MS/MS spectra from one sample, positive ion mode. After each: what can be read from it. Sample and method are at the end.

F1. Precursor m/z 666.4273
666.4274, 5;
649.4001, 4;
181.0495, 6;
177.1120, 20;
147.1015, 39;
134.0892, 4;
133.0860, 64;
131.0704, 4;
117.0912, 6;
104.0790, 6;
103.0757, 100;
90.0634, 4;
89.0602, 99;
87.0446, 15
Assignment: [M+NH4]+ of C29H60O15, probably COCCOCCOCCOCCOCCOCCOCCOCCOCCOCCOCCOCCOCCOCCO. Likely class: Organooxygen compounds. (p = 0.72). RT 168 s.
Chance of each structure for C29H60O15 [M+NH4]+: COCCOCCOCCOCCOCCOCCOCCOCCOCCOCCOCCOCCOCCOCCO 72%; none of these 28%
Peak assignments: 87.0446 C4H7O2+; 89.0602 C4H9O2+; 103.0757 C5H11O2+ (*CCOCCOC); 117.0912 C6H13O2+; 131.0704 C6H11O3+; 133.0860 C6H13O3+; 147.1015 C7H15O3+ (*CCOCCOCCOC); 177.1120 C8H17O4+; 181.0495 C9H9O4+; 649.4001 C29H61O15+ loss of NH3; 666.4274 precursor

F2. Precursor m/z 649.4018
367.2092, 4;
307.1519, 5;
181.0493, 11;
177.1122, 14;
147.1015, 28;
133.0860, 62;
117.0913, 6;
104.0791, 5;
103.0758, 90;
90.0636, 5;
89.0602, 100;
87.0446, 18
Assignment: Tentatively COCCOCCOCCOCCOCCOCCOCCOCCOCCOCCOCCOCCOCCOCCO (C29H60O15, [M+H]+). (p = 0.68). RT 169 s.
Chance of each structure for C29H60O15 [M+H]+: COCCOCCOCCOCCOCCOCCOCCOCCOCCOCCOCCOCCOCCOCCO 68%; none of these 32%
Peak assignments: 87.0446 C4H7O2+; 89.0602 C4H9O2+; 103.0758 C5H11O2+; 117.0913 C6H13O2+; 133.0860 C6H13O3+; 147.1015 C7H15O3+; 177.1122 C8H17O4+; 181.0493 C9H9O4+

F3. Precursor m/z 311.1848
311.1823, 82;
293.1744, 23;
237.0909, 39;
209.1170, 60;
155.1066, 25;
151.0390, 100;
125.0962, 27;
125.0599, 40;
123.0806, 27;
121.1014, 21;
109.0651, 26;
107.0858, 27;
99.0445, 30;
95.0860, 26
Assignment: Mass differences fit H2O to 293.1744. Tentative formulas, best first: C17H27O5+ 0.90. Under C17H27O5+: fragments: 293.1744 C17H25O4+, 209.1170 C12H17O3+, 155.1066 C9H15O2+, 151.0390 C8H7O3+, 125.0962 C8H13O+, 125.0599 C7H9O2+, 123.0806 C8H11O+, 121.1014 C9H13+, 109.0651 C7H9O+, 107.0858 C8H11+, 99.0445 C5H7O2+, 95.0860 C7H11+. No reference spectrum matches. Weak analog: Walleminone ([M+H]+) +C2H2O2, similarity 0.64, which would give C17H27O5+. RT 170 s.

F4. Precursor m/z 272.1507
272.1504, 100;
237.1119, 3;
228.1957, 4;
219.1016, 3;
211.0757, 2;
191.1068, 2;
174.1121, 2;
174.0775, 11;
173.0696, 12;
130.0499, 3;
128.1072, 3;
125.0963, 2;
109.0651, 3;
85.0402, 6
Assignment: Tentatively 1,N6-4-Oxo-(2E)-nonenal-adenine, CCCCCC(=O)Cc1cnc2c3[nH]cnc3ncn12 (C14H17N5O, [M+H]+). A better scan would help confirm this. (p = 0.63). RT 170 s.
Chance of each structure for C14H17N5O [M+H]+: 1,N6-4-Oxo-(2E)-nonenal-adenine, CCCCCC(=O)Cc1cnc2c3[nH]cnc3ncn12 63%; none of these 37%
Peak assignments: 85.0402 C3H5N2O+; 109.0651 C7H9O+; 125.0963 C8H13O+; 128.1072 C7H14NO+; 173.0696 C8H7N5+•; 174.0775 C8H8N5+ loss of C6H10O; 272.1504 precursor

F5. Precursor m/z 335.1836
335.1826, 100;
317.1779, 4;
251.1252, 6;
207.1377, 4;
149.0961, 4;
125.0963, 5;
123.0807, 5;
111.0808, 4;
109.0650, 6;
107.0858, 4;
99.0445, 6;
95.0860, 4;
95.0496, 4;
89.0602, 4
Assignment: Best ion formula, uncertain: C17H28NaO5+. The call may need more than this one scan. (p = 0.67). RT 171 s.
Peak assignments: 95.0496 C6H7O+; 95.0860 C7H11+; 99.0445 C5H7O2+; 107.0858 C8H11+; 109.0650 C7H9O+; 111.0808 C7H11O+; 123.0807 C8H11O+; 125.0963 C8H13O+; 149.0961 C10H13O+; 207.1377 C13H19O2+; 251.1252 C12H20NaO4+ loss of C5H8O; 335.1826 precursor

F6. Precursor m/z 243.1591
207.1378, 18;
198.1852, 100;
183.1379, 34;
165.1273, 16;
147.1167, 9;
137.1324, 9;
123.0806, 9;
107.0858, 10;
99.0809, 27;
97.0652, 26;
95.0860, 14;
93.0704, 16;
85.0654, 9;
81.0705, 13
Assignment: C13H23O4+; most likely C13H22O4 as [M+H]+. No structure assigned. (p = 0.96). RT 171 s.
Peak assignments: 81.0705 C6H9+; 85.0654 C5H9O+; 93.0704 C7H9+; 95.0860 C7H11+; 97.0652 C6H9O+; 99.0809 C6H11O+; 107.0858 C8H11+; 123.0806 C8H11O+; 137.1324 C10H17+; 147.1167 C11H15+ loss of C2H8O4; 165.1273 C11H17O+ loss of C2H6O3; 183.1379 C11H19O2+ loss of C2H4O2; 207.1378 C13H19O2+ loss of 2 H2O

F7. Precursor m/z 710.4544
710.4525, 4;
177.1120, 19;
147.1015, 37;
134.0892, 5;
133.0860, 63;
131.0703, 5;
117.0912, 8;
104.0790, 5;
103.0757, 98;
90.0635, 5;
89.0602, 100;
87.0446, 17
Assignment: Tentatively COCCOCCOCCOCCOCCOCCOCCOCCOCCOCCOCCOCCOCCOCCOCCO (C31H64O16, [M+NH4]+). Likely class: Organooxygen compounds. (p = 0.62). RT 171 s.
Chance of each structure for C31H64O16 [M+NH4]+: COCCOCCOCCOCCOCCOCCOCCOCCOCCOCCOCCOCCOCCOCCOCCO 62%; none of these 38%
Peak assignments: 87.0446 C4H7O2+; 89.0602 C4H9O2+; 103.0757 C5H11O2+; 117.0912 C6H13O2+; 131.0703 C6H11O3+; 133.0860 C6H13O3+; 147.1015 C7H15O3+; 177.1120 C8H17O4+; 710.4525 precursor

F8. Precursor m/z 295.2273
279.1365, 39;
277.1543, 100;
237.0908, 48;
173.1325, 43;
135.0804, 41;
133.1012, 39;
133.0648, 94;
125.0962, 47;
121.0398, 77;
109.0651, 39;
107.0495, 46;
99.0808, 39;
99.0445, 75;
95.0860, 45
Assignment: C18H31O3+; most likely C18H30O3 as [M+H]+. No structure assigned. (p = 0.86). RT 172 s.
Peak assignments: 95.0860 C7H11+; 99.0445 C5H7O2+; 99.0808 C6H11O+; 107.0495 C7H7O+; 109.0651 C7H9O+; 125.0962 C8H13O+; 133.0648 C9H9O+; 133.1012 C10H13+; 135.0804 C9H11O+

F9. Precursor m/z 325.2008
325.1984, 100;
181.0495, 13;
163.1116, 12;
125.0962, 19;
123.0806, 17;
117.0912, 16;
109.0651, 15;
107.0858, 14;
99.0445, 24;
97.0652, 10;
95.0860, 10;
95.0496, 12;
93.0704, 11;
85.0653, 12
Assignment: Tentative formulas, best first: C18H29O5+ 0.87. Under C18H29O5+: main product ions: 181.0495 C9H9O4+, 163.1116 C11H15O+, 125.0962 C8H13O+, 123.0806 C8H11O+, 117.0912 C6H13O2+, 109.0651 C7H9O+, 107.0858 C8H11+, 99.0445 C5H7O2+, 97.0652 C6H9O+, 95.0860 C7H11+, 95.0496 C6H7O+, 93.0704 C7H9+, 85.0653 C5H9O+. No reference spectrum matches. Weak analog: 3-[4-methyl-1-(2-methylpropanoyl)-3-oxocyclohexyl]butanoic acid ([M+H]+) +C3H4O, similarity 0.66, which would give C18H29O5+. RT 172 s.

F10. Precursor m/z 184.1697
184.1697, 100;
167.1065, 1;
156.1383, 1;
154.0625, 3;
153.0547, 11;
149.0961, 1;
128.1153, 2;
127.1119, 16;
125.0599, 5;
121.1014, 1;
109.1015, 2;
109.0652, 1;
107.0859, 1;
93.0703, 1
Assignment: Best ion formula, uncertain: C11H22NO+. May be an in-source fragment. RT 174 s.

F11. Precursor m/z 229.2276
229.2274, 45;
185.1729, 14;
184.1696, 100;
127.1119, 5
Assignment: [M+H]+ of C13H28N2O, probably N-[3-(dimethylamino)propyl]octanamide, CCCCCCCC(=O)NCCCN(C)C. Likely class: Fatty Acyls. (p = 0.78). RT 175 s.
Chance of each structure for C13H28N2O [M+H]+: N-[3-(dimethylamino)propyl]octanamide, CCCCCCCC(=O)NCCCN(C)C 78%; none of these 22%
Peak assignments: 127.1119 C8H15O+ (*C(=O)CCCCCCC); 184.1696 C11H22NO+ loss of C2H7N; 229.2274 precursor

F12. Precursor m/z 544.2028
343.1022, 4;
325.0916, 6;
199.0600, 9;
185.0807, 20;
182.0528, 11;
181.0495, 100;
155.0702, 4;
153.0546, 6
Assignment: Tentatively COc1cc(C(=O)OCC2OC(Oc3cc(OC)c(OC)c(OC)c3)C(O)C(O)C2O)cc(OC)c1O or a related isomer (C24H30O13, [M+NH4]+). Likely class: Tannins. (p = 0.53). RT 175 s.
Chance of each structure for C24H30O13 [M+NH4]+: COc1cc(C(=O)OCC2OC(Oc3cc(OC)c(OC)c(OC)c3)C(O)C(O)C2O)cc(OC)c1O 38%; none of these 62%
Peak assignments: 153.0546 C8H9O3+; 155.0702 C8H11O3+; 181.0495 C9H9O4+; 185.0807 C9H13O4+; 199.0600 C9H11O5+; 325.0916 C15H17O8+; 343.1022 C15H19O9+

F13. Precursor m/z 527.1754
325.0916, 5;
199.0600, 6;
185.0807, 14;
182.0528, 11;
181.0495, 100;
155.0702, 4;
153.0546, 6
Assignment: Tentatively COc1cc(C(=O)OCC2OC(Oc3cc(OC)c(OC)c(OC)c3)C(O)C(O)C2O)cc(OC)c1O or a related isomer (C24H30O13, [M+H]+). Likely class: Tannins. (p = 0.53). RT 176 s.
Chance of each structure for C24H30O13 [M+H]+: COc1cc(C(=O)OCC2OC(Oc3cc(OC)c(OC)c(OC)c3)C(O)C(O)C2O)cc(OC)c1O 12%; COc1cc(OC)c(OC2OC(COC(=O)c3cc(OC)c(O)c(OC)c3)C(O)C(O)C2O)c(OC)c1 (in silico) 4%; none of these 84%
Peak assignments: 153.0546 C8H9O3+; 155.0702 C8H11O3+; 181.0495 C9H9O4+; 185.0807 C9H13O4+; 199.0600 C9H11O5+; 325.0916 C15H17O8+

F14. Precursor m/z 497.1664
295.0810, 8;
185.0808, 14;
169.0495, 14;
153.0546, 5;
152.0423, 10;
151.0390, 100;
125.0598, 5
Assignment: Tentatively COc1cc(C(=O)OCC2OC(Oc3cc(OC)c(OC)c(OC)c3)C(O)C(O)C2O)ccc1O or a related isomer (C23H28O12, [M+H]+). Likely class: Tannins. (p = 0.53). RT 178 s.
Chance of each structure for C23H28O12 [M+H]+: COc1cc(C(=O)OCC2OC(Oc3cc(OC)c(OC)c(OC)c3)C(O)C(O)C2O)ccc1O 53%; none of these 47%
Peak assignments: 125.0598 C7H9O2+; 151.0390 C8H7O3+; 153.0546 C8H9O3+; 169.0495 C8H9O4+; 185.0808 C9H13O4+; 295.0810 C14H15O7+

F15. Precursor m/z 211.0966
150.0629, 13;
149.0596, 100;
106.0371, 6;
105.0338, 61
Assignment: [M+H]+ of C11H14O4, probably 2-(2-Hydroxyethoxy)ethyl benzoate, O=C(OCCOCCO)c1ccccc1. Likely class: Benzene and substituted derivatives. (p = 0.76). RT 180 s.
Chance of each structure for C11H14O4 [M+H]+: 2-(2-Hydroxyethoxy)ethyl benzoate, O=C(OCCOCCO)c1ccccc1 76%; none of these 24%
Peak assignments: 105.0338 C7H5O+ benzoyl; 149.0596 C9H9O2+ (*CCOC(=O)c1ccccc1)

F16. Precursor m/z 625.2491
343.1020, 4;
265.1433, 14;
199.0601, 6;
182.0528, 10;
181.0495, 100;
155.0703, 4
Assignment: Tentatively COc1cc(C(=O)OCC2OC(OC3CC4(C)COC(C)(C3)C4(O)C=CC(C)=CC(=O)O)C(O)C(O)C2O)cc(OC)c1O or a related isomer (C30H40O14, [M+H]+). Likely class: Tannins. (p = 0.64). RT 180 s.
Chance of each structure for C30H40O14 [M+H]+: COc1cc(C(=O)OCC2OC(OC3CC4(C)COC(C)(C3)C4(O)C=CC(C)=CC(=O)O)C(O)C(O)C2O)cc(OC)c1O 64%; none of these 36%
Peak assignments: 155.0703 C8H11O3+; 181.0495 C9H9O4+; 199.0601 C9H11O5+; 265.1433 C15H21O4+; 343.1020 C15H19O9+

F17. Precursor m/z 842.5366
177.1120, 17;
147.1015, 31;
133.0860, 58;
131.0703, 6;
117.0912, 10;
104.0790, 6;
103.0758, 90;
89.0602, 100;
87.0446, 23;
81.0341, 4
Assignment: C37H80NO19+; most likely C37H76O19 as [M+NH4]+. No structure assigned. (p = 0.82). RT 180 s.
Chance of each structure for C37H76O19 [M+NH4]+: COCCOCCOCCOCCOCCOCCOCCOCCOCCOCCOCCOCCOCCOCCOCCOCCOCCOCCO 49%; none of these 51%
Peak assignments: 81.0341 C5H5O+; 87.0446 C4H7O2+; 89.0602 C4H9O2+; 103.0758 C5H11O2+; 117.0912 C6H13O2+; 131.0703 C6H11O3+; 133.0860 C6H13O3+; 147.1015 C7H15O3+; 177.1120 C8H17O4+

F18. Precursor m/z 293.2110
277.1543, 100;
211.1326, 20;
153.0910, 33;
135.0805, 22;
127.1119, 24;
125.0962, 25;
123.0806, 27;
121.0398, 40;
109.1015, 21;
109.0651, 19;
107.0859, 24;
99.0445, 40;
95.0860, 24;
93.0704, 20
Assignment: C18H29O3+; most likely C18H28O3 as [M+H]+. No structure assigned. (p = 0.90). RT 181 s.
Peak assignments: 93.0704 C7H9+; 95.0860 C7H11+; 99.0445 C5H7O2+; 107.0859 C8H11+; 109.0651 C7H9O+; 109.1015 C8H13+; 123.0806 C8H11O+; 125.0962 C8H13O+; 127.1119 C8H15O+; 135.0805 C9H11O+; 153.0910 C9H13O2+; 211.1326 C12H19O3+ loss of C6H10

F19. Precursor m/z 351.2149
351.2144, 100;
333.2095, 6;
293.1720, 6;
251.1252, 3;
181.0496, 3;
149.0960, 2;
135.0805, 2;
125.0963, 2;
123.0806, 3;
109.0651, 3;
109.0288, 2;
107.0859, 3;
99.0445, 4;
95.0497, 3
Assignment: Small ions: 149.0960 C10H13O+, 135.0805 C9H11O+, 125.0963 C8H13O+, 123.0806 C8H11O+, 109.0651 C7H9O+, 109.0288 C6H5O2+, 107.0859 C8H11+, 99.0445 C5H7O2+, 95.0497 C6H7O+. Formula: undetermined. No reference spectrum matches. RT 181 s.

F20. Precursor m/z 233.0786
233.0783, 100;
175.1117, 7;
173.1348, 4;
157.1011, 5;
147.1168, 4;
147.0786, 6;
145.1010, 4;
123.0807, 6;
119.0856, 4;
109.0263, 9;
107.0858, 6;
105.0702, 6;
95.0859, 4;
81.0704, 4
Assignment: C11H14NaO4+; most likely C11H14O4 as [M+Na]+. No structure assigned. Another ion of the same compound would help confirm this. (p = 0.84). RT 182 s.
Peak assignments: 81.0704 C6H9+; 95.0859 C7H11+; 105.0702 C8H9+; 107.0858 C8H11+; 109.0263 C4H6NaO2+; 119.0856 C9H11+; 123.0807 C8H11O+; 147.0786 C8H12NaO+ loss of C3H2O3; 233.0783 precursor

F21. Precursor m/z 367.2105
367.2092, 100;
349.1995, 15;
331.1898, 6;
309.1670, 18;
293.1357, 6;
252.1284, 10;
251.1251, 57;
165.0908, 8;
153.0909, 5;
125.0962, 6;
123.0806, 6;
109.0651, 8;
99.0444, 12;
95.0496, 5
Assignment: Probably not a sample metabolite as such: magnesium adduct ion, MgC16H36O5Cl+. (p = 0.67). RT 183 s.

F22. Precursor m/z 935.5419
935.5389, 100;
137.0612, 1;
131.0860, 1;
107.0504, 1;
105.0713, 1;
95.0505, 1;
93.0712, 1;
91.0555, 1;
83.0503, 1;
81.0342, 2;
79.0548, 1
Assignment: Best ion formula, uncertain: C41H84NaO21+. Another ion of the same compound would help confirm this. RT 185 s.

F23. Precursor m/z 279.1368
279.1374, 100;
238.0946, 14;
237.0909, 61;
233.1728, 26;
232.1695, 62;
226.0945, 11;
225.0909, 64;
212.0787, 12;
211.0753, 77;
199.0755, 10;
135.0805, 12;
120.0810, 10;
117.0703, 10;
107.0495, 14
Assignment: Mass differences fit C3H6 to 237.0909, C5H8 to 211.0753. Small ions: 135.0805 C9H11O+, 120.0810 C8H10N+, 117.0703 C9H9+, 107.0495 C7H7O+. Formula: undetermined. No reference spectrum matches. RT 186 s.

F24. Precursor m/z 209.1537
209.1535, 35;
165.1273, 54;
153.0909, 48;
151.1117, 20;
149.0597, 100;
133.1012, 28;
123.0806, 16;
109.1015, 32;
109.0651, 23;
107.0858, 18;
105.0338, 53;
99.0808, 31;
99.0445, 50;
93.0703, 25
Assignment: C13H21O2+; most likely C13H20O2 as [M+H]+. No structure assigned. (p = 0.88). RT 188 s.
Peak assignments: 93.0703 C7H9+; 99.0445 C5H7O2+; 99.0808 C6H11O+; 105.0338 C7H5O+; 107.0858 C8H11+; 109.0651 C7H9O+; 109.1015 C8H13+; 123.0806 C8H11O+ loss of C5H10O; 133.1012 C10H13+ loss of C3H8O2; 151.1117 C10H15O+ loss of C3H6O; 153.0909 C9H13O2+ loss of C4H8; 165.1273 C11H17O+ loss of C2H4O; 209.1535 precursor

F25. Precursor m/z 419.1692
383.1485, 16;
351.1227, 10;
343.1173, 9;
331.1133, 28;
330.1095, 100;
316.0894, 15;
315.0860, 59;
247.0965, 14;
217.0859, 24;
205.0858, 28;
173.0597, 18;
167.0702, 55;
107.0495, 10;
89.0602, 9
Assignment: [M+H]+ of C22H26O8; probably syringaresinol, COc1cc(C2OCC3C(c4cc(OC)c(O)c(OC)c4)OCC23)cc(OC)c1O or a near isomer. (p = 0.79). RT 200 s.
Chance of each structure for C22H26O8 [M+H]+: syringaresinol, COc1cc(C2OCC3C(c4cc(OC)c(O)c(OC)c4)OCC23)cc(OC)c1O 33%; none of these 67%
Peak assignments: 89.0602 C4H9O2+; 107.0495 C7H7O+; 167.0702 C9H11O3+; 173.0597 C11H9O2+; 205.0858 C12H13O3+; 217.0859 C13H13O3+; 247.0965 C14H15O4+; 315.0860 C17H15O6+; 330.1095 C18H18O6+•; 343.1173 C19H19O6+ loss of C3H8O2; 351.1227 C21H19O5+ loss of CH8O3; 383.1485 C22H23O6+ loss of 2 H2O

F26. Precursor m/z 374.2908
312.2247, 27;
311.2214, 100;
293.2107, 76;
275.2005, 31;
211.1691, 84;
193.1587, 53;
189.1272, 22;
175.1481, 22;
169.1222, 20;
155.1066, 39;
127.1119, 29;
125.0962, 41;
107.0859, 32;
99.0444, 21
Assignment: Best ion formula, uncertain: C20H40NO5+. The call may need more than this one scan. (p = 0.60). RT 203 s.
Peak assignments: 99.0444 C5H7O2+; 107.0859 C8H11+; 125.0962 C8H13O+; 127.1119 C8H15O+; 155.1066 C9H15O2+; 169.1222 C10H17O2+; 175.1481 C13H19+; 189.1272 C13H17O+; 193.1587 C13H21O+; 211.1691 C13H23O2+; 275.2005 C18H27O2+ loss of C2H13NO3; 293.2107 C18H29O3+ loss of C2H11NO2; 311.2214 C18H31O4+ loss of C2H9NO

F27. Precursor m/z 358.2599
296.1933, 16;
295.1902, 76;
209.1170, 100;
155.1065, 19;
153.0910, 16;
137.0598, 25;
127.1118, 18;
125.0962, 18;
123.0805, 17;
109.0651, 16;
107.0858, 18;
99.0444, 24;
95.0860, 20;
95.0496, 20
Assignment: Small ions: 155.1065 C9H15O2+, 127.1118 C8H15O+, 125.0962 C8H13O+, 123.0805 C8H11O+, 109.0651 C7H9O+, 107.0858 C8H11+, 99.0444 C5H7O2+, 95.0860 C7H11+, 95.0496 C6H7O+. Tentative formulas, best first: C19H36NO5+ 0.36. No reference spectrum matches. RT 207 s.

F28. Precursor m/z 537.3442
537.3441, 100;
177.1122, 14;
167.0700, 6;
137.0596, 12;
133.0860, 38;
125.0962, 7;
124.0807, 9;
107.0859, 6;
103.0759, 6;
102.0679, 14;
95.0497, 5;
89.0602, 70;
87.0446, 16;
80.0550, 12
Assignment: Small ions: 133.0860 C6H13O3+, 125.0962 C8H13O+, 107.0859 C8H11+, 103.0759 C5H11O2+, 95.0497 C6H7O+, 89.0602 C4H9O2+, 87.0446 C4H7O2+. Commonly read as 133.0860 (polyethylene glycol unit), 89.0602 (polyethylene glycol unit), though other structures fit. Tentative formulas, best first: C30H49O8+ 0.11. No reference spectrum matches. RT 209 s.

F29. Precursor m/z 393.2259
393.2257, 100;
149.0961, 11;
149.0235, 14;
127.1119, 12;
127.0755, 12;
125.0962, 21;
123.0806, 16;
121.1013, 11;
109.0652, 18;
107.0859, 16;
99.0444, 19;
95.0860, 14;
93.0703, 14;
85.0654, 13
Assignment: C20H34NaO6+; most likely C20H34O6 as [M+Na]+. No structure assigned. A better scan would help confirm this. (p = 0.70). RT 211 s.
Peak assignments: 85.0654 C5H9O+; 93.0703 C7H9+; 95.0860 C7H11+; 99.0444 C5H7O2+; 107.0859 C8H11+; 109.0652 C7H9O+; 121.1013 C9H13+; 123.0806 C8H11O+; 125.0962 C8H13O+; 127.0755 C7H11O2+; 127.1119 C8H15O+; 149.0235 C8H5O3+; 149.0961 C10H13O+; 393.2257 precursor

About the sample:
Sample origin: Homo sapiens
Acquired on: Q Exactive
Preparation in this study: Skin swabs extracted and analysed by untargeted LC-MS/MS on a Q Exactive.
Sample: material: skin swab
Project: MS Person Group 2
MassIVE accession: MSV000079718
